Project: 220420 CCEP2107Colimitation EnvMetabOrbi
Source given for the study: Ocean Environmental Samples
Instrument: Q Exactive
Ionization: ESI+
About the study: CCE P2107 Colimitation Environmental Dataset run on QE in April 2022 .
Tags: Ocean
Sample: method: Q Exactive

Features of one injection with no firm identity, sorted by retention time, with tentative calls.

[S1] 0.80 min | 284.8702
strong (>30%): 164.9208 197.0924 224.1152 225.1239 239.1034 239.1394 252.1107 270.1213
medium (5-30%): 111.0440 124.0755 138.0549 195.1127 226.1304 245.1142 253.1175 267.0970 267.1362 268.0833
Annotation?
No confident formula. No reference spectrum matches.

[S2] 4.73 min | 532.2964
strong (>30%): 113.0598 [C6H9O2+]
medium (5-30%): 87.0443 [C4H7O2+] 89.0599 [C4H9O2+] 103.0391 [C4H7O3+] 131.0705 [C6H11O3+] 133.0862 [C6H13O3+]
weak (<5%): 95.0494 103.0755 [C5H11O2+] 111.0441 123.0805 125.0602 127.0753 139.0755 [C8H11O2+] 147.0653 157.0864 175.0971 439.2537 461.1863
Which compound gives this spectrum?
C22H46NO13+; most likely C22H42O13 as [M+NH4]+. No structure assigned. (p = 0.73).
Structure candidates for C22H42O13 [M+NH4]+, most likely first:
CC(=O)OCCOCCOCCOCCOCCOCCOCCOCCOCCOCC(=O)O 0.08
O=CCOCCOCCOCCOCCOCCOCCOCCOCCOCCOCC(=O)O 0.06
none of these 0.86

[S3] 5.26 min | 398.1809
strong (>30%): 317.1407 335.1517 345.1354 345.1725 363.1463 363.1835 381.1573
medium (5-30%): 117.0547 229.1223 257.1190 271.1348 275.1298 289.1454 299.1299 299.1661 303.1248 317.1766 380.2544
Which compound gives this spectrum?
The ion is C19H28NO8+. This scan alone may not settle the call.
